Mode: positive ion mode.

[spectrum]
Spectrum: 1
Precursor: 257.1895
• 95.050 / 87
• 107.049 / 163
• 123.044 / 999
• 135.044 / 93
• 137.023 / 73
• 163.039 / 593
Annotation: Best ion formula, uncertain: C18H25O+. May be an in-source fragment. Some main peaks are unassigned, so the spectrum may be mixed. Retention time: 12.1 min.

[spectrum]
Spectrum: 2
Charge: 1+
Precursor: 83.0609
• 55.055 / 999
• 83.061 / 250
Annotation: Likely formula C4H6N2 ([M+H]+, ion C4H7N2+). Retention time: 12.1 min.

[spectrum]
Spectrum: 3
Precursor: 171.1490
• 55.055 / 233 "C4H7+"
• 69.071 / 796 "C5H9+"
• 72.045 / 267 "C3H6NO+"
• 83.050 / 214 "C5H7O+"
• 83.086 / 500 "C6H11+"
• 89.072 / 582 "C3H9N2O+"
• 93.070 / 418 "C7H9+"
• 95.086 / 267 "C7H11+"
• 97.065 / 302 "C6H9O+"
• 97.102 / 218 "C7H13+"
• 107.086 / 470 "C8H11+"
• 111.045 / 591
• 111.081 / 627 "C7H11O+"
• 125.096 / 649 "C8H13O+"
• 135.117 / 586
• 153.091 / 673
• 153.128 / 331
• 171.150 / 999 "C9H19N2O+ (precursor)"
Annotation: Likely formula C9H18N2O ([M+H]+, ion C9H19N2O+). A better scan would help confirm this. Estimated probability 0.92. Retention time: 12.0 min.
Chance of each structure for C9H18N2O [M+H]+: 0.20 3-Cyclohexyl-1,1-dimethylurea, CN(C)C(=O)NC1CCCCC1; 0.80 something else

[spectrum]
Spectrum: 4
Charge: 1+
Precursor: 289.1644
• 69.071 / 47 "C5H9+"
• 71.050 / 184 "C4H7O+"
• 81.070 / 59 "C6H9+"
• 93.070 / 83 "C7H9+"
• 95.050 / 54 "C6H7O+"
• 95.086 / 210 "C7H11+"
• 97.065 / 999 "C6H9O+"
• 99.081 / 57 "C6H11O+"
• 107.086 / 52 "C8H11+"
• 109.102 / 133 "C8H13+"
• 111.081 / 101 "C7H11O+"
• 115.076 / 65 "C6H11O2+"
• 121.102 / 75 "C9H13+"
• 123.081 / 99 "C8H11O+"
• 135.117 / 63 "C10H15+"
• 137.096 / 98 "C9H13O+"
• 155.107 / 458 "C9H15O2+"
• 271.061 / 50
Annotation: Best ion formula, uncertain: C14H25O6+. Estimated probability 0.86. Retention time: 12.0 min.

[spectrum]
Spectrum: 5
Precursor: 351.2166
• 81.071 / 383 "C6H9+"
• 95.086 / 242 "C7H11+"
• 107.086 / 240 "C8H11+"
• 109.065 / 295 "C7H9O+"
• 145.101 / 232 "C11H13+"
• 147.117 / 232 "C11H15+"
• 234.092 / 631
• 247.170 / 278 "C16H23O2+"
• 253.195 / 482 "C19H25+"
• 271.206 / 290 "C19H27O+"
• 279.211 / 579
• 297.186 / 409 "C20H25O2+"
• 297.222 / 999
• 315.196 / 302 "C20H27O3+"
• 315.233 / 426
• 333.206 / 391 "C20H29O4+"
• 333.243 / 693
• 351.217 / 440 "C20H31O5+ (precursor)"
Annotation: Composition C20H31O5+; not identified further. Estimated probability 0.98. Retention time: 12.0 min.

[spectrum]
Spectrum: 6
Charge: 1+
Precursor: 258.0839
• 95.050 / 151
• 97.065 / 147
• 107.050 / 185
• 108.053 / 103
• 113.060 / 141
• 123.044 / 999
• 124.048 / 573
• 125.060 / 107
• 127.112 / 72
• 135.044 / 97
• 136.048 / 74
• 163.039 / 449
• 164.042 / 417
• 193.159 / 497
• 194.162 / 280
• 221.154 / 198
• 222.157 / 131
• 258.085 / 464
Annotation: Low-mass fragments fit 113.060 C6H9O2+, 107.050 C7H7O+, 97.065 C6H9O+, 95.050 C6H7O+. No formula scored well. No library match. Retention time: 12.0 min.

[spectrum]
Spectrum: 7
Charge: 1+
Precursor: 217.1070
• 55.055 / 77 "C4H7+"
• 69.071 / 186 "C5H9+"
• 81.071 / 75 "C6H9+"
• 83.050 / 115 "C5H7O+"
• 89.060 / 214 "C4H9O2+"
• 97.102 / 62 "C7H13+"
• 101.060 / 126 "C5H9O2+"
• 111.045 / 655 "C6H7O2+"
• 111.117 / 201 "C8H15+"
• 121.102 / 103 "C9H13+"
• 125.097 / 82 "C8H13O+"
• 129.055 / 138 "C6H9O3+"
• 129.070 / 67
• 155.071 / 879 "C8H11O3+"
• 173.081 / 999 "C8H13O4+"
• 181.123 / 74
• 199.097 / 102 "C10H15O4+"
• 217.107 / 573 "C10H17O5+ (precursor)"
Annotation: Likely formula C10H16O5 ([M+H]+, ion C10H17O5+). Estimated probability 0.71. Retention time: 12.1 min.
Chance of each structure: 0.30 Lactone G (AA-DEG), O=C1CCCCC(=O)OCCOCCO1 as [M+H]+; 0.10 bis(2-hydroxyethyl) hexanedioate, O=C(CCCCC(=O)OCCO)OCCO as [M+H-H2O]+; 0.09 6-[2-(2-hydroxyethoxy)ethoxy]-6-oxohexanoic acid, O=C(O)CCCCC(=O)OCCOCCO as [M+H-H2O]+; 0.51 something else

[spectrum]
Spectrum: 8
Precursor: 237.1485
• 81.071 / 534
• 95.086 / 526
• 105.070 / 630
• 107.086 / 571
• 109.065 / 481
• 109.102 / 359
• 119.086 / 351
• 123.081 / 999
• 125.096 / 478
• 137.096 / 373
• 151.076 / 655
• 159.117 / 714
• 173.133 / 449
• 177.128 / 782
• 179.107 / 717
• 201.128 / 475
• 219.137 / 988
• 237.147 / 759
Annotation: Losses from the precursor: 2 H2O to 201.128, C2H4O2 to 177.128, CH2O2 + H2O to 173.133. Low-mass fragments fit 173.133 C13H17+, 159.117 C12H15+, 123.081 C8H11O+, 119.086 C9H11+, 109.102 C8H13+, 109.065 C7H9O+, 107.086 C8H11+, 105.070 C8H9+, 95.086 C7H11+, 81.071 C6H9+. No formula scored well. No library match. Retention time: 12.1 min.

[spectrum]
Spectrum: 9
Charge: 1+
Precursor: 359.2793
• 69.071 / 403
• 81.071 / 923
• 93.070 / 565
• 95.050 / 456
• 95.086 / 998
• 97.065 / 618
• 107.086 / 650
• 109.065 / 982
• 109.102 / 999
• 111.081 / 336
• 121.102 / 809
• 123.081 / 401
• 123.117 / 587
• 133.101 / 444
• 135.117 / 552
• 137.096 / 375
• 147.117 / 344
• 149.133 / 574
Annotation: Low-mass fragments fit 149.133 C11H17+, 147.117 C11H15+, 135.117 C10H15+, 133.101 C10H13+, 123.117 C9H15+, 121.102 C9H13+, 111.081 C7H11O+, 109.102 C8H13+, 109.065 C7H9O+, 107.086 C8H11+, 97.065 C6H9O+, 95.086 C7H11+, 95.050 C6H7O+, 93.070 C7H9+, 81.071 C6H9+, 69.071 C5H9+. No formula scored well. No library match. Retention time: 12.1 min.

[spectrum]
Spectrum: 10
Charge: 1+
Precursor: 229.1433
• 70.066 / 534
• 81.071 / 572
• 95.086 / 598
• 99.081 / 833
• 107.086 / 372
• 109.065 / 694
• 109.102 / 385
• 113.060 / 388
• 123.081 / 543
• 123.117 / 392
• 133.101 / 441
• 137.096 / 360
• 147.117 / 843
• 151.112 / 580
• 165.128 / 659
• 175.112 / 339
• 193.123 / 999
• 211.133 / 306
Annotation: Losses from the precursor: H2O to 211.133, 2 H2O to 193.123, 3 H2O to 175.112, CH2O2 + H2O to 165.128. Low-mass fragments fit 123.117 C9H15+, 113.060 C6H9O2+, 109.102 C8H13+, 109.065 C7H9O+, 107.086 C8H11+, 99.081 C6H11O+, 95.086 C7H11+, 81.071 C6H9+, 70.066 C4H8N+. No formula scored well. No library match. Retention time: 12.0 min.

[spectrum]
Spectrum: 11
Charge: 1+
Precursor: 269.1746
• 81.071 / 977 "C6H9+"
• 95.086 / 799 "C7H11+"
• 97.065 / 618 "C6H9O+"
• 107.086 / 912 "C8H11+"
• 109.065 / 545 "C7H9O+"
• 109.102 / 697 "C8H13+"
• 119.086 / 472 "C9H11+"
• 121.102 / 613 "C9H13+"
• 123.081 / 722 "C8H11O+"
• 125.060 / 478 "C7H9O2+"
• 133.102 / 508 "C10H13+"
• 135.081 / 590 "C9H11O+"
• 145.101 / 464 "C11H13+"
• 177.091 / 726
• 187.149 / 650 "C14H19+"
• 205.086 / 999
• 205.159 / 746 "C14H21O+"
• 233.154 / 940 "C15H21O2+"
Annotation: Composition C15H25O4+; not identified further. Estimated probability 1.00. Retention time: 12.0 min.
Chance of each structure for C15H24O4 [M+H]+: 0.06 CC1CCC2C(C)COC3OC4(C)CCC1C32OO4; 0.06 Deoxydihydro-artemisinin, CC1CCC2C(C)C(O)OC3OC4(C)CCC1C32O4; 0.88 something else

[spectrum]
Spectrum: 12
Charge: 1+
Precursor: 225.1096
• 95.086 / 280 "C7H11+"
• 97.065 / 543 "C6H9O+"
• 105.070 / 172 "C8H9+"
• 109.065 / 174 "C7H9O+"
• 119.086 / 347 "C9H11+"
• 123.081 / 244 "C8H11O+"
• 133.102 / 290 "C10H13+"
• 137.096 / 203 "C9H13O+"
• 147.081 / 160 "C10H11O+"
• 151.076 / 154 "C9H11O2+"
• 161.096 / 477
• 161.133 / 156
• 165.091 / 999 "C10H13O2+"
• 179.107 / 291
• 189.091 / 281
• 207.102 / 250
• 207.138 / 190
• 225.111 / 542 "C10H18NaO4+ (precursor)"
Annotation: Likely formula C10H18O4 ([M+Na]+, ion C10H18NaO4+). Estimated probability 0.70. Retention time: 12.0 min.

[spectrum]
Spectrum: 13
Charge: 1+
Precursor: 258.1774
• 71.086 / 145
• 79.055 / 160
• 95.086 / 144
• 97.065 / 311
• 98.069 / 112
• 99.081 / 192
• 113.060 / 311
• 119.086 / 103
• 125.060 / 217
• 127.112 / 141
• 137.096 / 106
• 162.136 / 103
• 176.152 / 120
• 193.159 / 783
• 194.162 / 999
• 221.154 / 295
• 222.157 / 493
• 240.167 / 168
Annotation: Losses from the precursor: H2O to 240.167, 2 H2O to 222.157, CH2O2 + H2O to 194.162. No formula scored well. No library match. Retention time: 12.0 min.

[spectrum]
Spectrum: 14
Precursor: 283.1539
• 81.071 / 239 "C6H9+"
• 89.060 / 287 "C4H9O2+"
• 95.086 / 259 "C7H11+"
• 108.081 / 466
• 109.065 / 282 "C7H9O+"
• 113.060 / 439 "C6H9O2+"
• 121.102 / 235 "C9H13+"
• 123.081 / 383 "C8H11O+"
• 124.076 / 441
• 127.076 / 379 "C7H11O2+"
• 149.096 / 246 "C10H13O+"
• 173.133 / 331 "C13H17+"
• 201.128 / 308 "C14H17O+"
• 219.137 / 999
• 237.162 / 744
• 247.133 / 437 "C15H19O3+"
• 247.170 / 367
• 265.144 / 272 "C15H21O4+"
Annotation: Composition C15H23O5+; not identified further. Estimated probability 0.99. Retention time: 12.1 min.
Chance of each structure for C15H22O5 [M+H]+: 0.26 artemisinin, CC1CCC2C(C)C(=O)OC3OC4(C)CCC1C32OO4; 0.05 CC1CCC2C(C)C(=O)OC3OC4(C)OC32C1CC4O; 0.69 something else

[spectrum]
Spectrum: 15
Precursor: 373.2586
• 81.071 / 231 "C6H9+"
• 91.058 / 132
• 95.086 / 230 "C7H11+"
• 107.086 / 183 "C8H11+"
• 109.065 / 213 "C7H9O+"
• 109.102 / 239 "C8H13+"
• 121.102 / 352 "C9H13+"
• 123.117 / 156 "C9H15+"
• 135.117 / 145 "C10H15+"
• 145.101 / 161 "C11H13+"
• 147.117 / 212 "C11H15+"
• 159.117 / 289 "C12H15+"
• 161.133 / 211 "C12H17+"
• 173.133 / 131 "C13H17+"
• 175.148 / 124 "C13H19+"
• 213.164 / 130
• 337.255 / 224
• 355.264 / 999
Annotation: Likely formula C20H36O6 ([M+H]+, ion C20H37O6+). A better scan would help confirm this. Estimated probability 0.75. Retention time: 12.1 min.

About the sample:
Sample origin: Mus musculus
Mass spectrometer: Q-Exactive
Study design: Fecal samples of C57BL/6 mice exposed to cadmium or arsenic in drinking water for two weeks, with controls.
Time: 2 weeks exposure
Material: feces
Method: nanoLC Q-Exactive positive DDA
Strain: C57BL/6
Medium: drinking water
Study: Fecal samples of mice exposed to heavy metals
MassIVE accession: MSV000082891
